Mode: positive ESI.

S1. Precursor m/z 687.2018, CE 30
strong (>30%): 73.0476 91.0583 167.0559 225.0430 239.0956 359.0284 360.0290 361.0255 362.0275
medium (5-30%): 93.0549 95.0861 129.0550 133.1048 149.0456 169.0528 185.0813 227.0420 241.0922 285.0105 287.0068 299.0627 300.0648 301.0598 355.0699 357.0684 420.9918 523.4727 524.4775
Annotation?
Reads as siloxane background ion. Elutes at 2161 s.

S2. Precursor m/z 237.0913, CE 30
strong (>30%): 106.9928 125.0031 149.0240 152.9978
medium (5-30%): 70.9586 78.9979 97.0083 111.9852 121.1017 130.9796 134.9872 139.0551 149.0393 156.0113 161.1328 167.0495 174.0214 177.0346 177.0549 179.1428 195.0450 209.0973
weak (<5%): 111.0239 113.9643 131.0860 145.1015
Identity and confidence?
No confident formula. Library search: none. The spectrum may be mixed. Elutes at 2218 s.

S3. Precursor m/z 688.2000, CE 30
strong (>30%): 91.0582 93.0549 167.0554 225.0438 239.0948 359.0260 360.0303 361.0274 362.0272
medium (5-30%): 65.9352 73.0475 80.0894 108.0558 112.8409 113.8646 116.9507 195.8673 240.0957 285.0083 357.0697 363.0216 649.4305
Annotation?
No confident formula. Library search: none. Elutes at 2164 s.

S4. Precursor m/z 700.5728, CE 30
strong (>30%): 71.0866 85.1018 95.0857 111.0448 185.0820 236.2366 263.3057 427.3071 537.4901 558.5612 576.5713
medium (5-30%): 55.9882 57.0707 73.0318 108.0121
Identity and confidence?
No confident formula. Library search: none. Elutes at 2220 s.

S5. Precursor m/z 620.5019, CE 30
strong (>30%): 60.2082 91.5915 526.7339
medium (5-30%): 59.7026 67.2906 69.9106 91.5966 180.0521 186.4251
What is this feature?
Composition C36H71KNO4+; not identified further. This ion alone may not settle the call. Much of the strong signal is not assigned to this ion. Elutes at 2165 s.

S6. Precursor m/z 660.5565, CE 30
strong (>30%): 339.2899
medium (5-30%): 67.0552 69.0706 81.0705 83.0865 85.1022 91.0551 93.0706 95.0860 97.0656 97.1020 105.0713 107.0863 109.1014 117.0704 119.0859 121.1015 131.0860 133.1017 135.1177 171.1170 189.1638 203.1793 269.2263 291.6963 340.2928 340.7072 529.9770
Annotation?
Likely formula C41H70O5 ([M+NH4]+, ion C41H74NO5+). Elutes at 2237 s.
Annotated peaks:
339.2899 C21H39O3+
269.2263 C20H29+
203.1793 C15H23+
189.1638 C14H21+
171.1170 C13H15+
135.1177 C10H15+
133.1017 C10H13+
131.0860 C10H11+
121.1015 C9H13+
119.0859 C9H11+
117.0704 C9H9+
109.1014 C8H13+
107.0863 C8H11+
97.1020 C7H13+
97.0656 C6H9O+
95.0860 C7H11+
93.0706 C7H9+
91.0551 C7H7+
85.1022 C6H13+
83.0865 C6H11+
81.0705 C6H9+
69.0706 C5H9+
67.0552 C5H7+

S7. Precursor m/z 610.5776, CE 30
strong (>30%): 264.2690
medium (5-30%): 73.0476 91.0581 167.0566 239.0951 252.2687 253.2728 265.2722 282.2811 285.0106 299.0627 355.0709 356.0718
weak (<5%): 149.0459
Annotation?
Likely formula C38H75NO4 ([M+H]+, ion C38H76NO4+). The spectrum may be mixed. Elutes at 2261 s.
Annotated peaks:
264.2690 C18H34N+
252.2687 C17H34N+

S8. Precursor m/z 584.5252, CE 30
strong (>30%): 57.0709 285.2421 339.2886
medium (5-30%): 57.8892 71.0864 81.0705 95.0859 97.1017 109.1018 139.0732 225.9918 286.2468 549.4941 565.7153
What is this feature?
Composition C35H70NO5+; not identified further. This scan alone may not settle the call. Elutes at 2202 s.

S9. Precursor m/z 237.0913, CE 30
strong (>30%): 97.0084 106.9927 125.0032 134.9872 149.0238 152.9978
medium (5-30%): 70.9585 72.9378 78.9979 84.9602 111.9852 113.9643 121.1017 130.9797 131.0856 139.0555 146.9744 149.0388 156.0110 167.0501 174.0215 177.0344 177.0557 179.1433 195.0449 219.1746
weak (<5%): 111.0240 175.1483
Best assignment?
No confident formula. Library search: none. The spectrum may be mixed. Elutes at 2149 s.

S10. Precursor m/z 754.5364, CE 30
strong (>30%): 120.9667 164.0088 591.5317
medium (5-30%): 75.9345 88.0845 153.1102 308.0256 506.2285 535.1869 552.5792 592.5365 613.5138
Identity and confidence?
Tentative composition C40H78NNaO8P+. Elutes at 2155 s.

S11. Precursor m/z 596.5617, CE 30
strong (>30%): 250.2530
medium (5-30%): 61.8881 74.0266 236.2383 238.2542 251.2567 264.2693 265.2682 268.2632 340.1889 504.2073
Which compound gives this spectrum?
Likely the lipid Cer 37:1;O3 (C37H73NO4, [M+H]+). Elutes at 2202 s.
Annotated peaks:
264.2693 C18H34N+
250.2530 C17H32N+
238.2542 C16H32N+
236.2383 C16H30N+

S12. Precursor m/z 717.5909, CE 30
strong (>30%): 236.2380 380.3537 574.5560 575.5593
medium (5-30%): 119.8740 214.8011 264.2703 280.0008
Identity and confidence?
Tentative composition C40H82N2O6P+. Elutes at 2183 s.
Annotated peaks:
574.5560 C38H72NO2+
380.3537 C24H46NO2+
264.2703 C18H34N+
236.2380 C16H30N+

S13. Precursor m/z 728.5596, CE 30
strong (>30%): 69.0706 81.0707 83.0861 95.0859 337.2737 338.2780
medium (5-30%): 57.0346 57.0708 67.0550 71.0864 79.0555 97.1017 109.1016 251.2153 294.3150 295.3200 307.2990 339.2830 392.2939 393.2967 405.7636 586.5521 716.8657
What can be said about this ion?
Composition C41H79NO7P+; not identified further. Likely class: Glycerophospholipids. Elutes at 2212 s.
Annotated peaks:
392.2939 C20H43NO4P+
337.2737 C21H37O3+
109.1016 C8H13+
97.1017 C7H13+
95.0859 C7H11+
83.0861 C6H11+
81.0707 C6H9+
79.0555 C6H7+
71.0864 C5H11+
69.0706 C5H9+
67.0550 C5H7+
57.0708 C4H9+
57.0346 C3H5O+

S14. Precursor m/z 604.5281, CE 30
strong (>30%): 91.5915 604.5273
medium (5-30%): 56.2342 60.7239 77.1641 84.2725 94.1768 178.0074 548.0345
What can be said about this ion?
Composition C36H71NNaO4+; not identified further. This ion alone may not settle the call. Elutes at 2162 s.

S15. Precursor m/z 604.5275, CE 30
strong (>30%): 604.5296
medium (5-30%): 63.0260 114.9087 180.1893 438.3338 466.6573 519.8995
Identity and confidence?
Composition C36H71NNaO4+; not identified further. This ion alone may not settle the call. Elutes at 2143 s.

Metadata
Study organism: Reticulitermes speratus
Acquired on: Q Exactive
This injection: tissue: Primary king midgut content; isolate: PKMC_MT548; sex: male; organism: Reticulitermes speratus
